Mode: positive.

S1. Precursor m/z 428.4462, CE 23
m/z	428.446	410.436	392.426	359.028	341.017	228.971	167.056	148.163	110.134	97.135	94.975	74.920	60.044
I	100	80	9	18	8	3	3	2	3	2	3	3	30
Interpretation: Ion formula probably C27H58NO2+. Observed at 6.1 min.
Annotated peaks: m/z 428.446 precursor; m/z 410.436 C27H56NO+ loss of H2O; m/z 392.426 C27H54N+ loss of 2 H2O; m/z 60.044 C2H6NO+

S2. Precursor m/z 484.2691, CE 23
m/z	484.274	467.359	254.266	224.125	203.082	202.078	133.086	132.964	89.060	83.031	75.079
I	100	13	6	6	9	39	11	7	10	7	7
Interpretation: Unknown. Observed at 6.2 min.

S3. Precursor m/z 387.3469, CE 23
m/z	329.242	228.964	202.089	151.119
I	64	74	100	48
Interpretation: Ion formula probably C23H47O4+. This ion alone may not settle the call. Much of the strong signal is not assigned to this ion. Observed at 6.0 min.

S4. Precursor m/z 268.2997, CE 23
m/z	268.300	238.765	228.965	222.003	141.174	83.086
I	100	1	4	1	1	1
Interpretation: Ion formula probably C18H38N+. Observed at 6.3 min.

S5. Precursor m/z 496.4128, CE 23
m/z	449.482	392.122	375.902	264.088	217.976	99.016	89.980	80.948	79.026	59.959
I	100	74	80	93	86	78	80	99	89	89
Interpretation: Ion formula probably C31H55NNaO2+. This ion alone may not settle the call. Much of the strong signal is not assigned to this ion. Observed at 5.9 min.

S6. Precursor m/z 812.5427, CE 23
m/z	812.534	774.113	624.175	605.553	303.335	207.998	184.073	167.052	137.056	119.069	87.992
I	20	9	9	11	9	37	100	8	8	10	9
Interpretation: Likely the lipid PS 38:4 (C44H78NO10P, [M+H]+). Observed at 6.1 min.
Annotated peaks: m/z 812.534 precursor; m/z 605.553 C42H71NO+•; m/z 184.073 C5H15NO4P+; m/z 119.069 C5H11O3+

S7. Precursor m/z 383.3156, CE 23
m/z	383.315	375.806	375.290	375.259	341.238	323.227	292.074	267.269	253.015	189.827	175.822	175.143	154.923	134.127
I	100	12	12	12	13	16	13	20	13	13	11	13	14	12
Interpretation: Ion formula probably C23H43O4+. This scan alone may not settle the call. The spectrum may be mixed. Observed at 5.9 min.

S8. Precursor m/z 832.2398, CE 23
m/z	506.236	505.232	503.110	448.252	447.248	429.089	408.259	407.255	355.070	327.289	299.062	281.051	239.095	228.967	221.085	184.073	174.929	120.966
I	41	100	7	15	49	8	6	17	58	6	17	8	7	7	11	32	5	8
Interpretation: Reads as siloxane background ion. This scan alone may not settle the call. The spectrum may be mixed. Observed at 6.3 min.

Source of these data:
Organism: Homo sapiens
MS platform: Thermo Orbitrap Exploris 240
Treatment: HCMV infection (TB40/E-GFP)
Time: 24 hours post infection
Strain: HFF-hTERT fibroblasts
Material: cultured fibroblast cells
This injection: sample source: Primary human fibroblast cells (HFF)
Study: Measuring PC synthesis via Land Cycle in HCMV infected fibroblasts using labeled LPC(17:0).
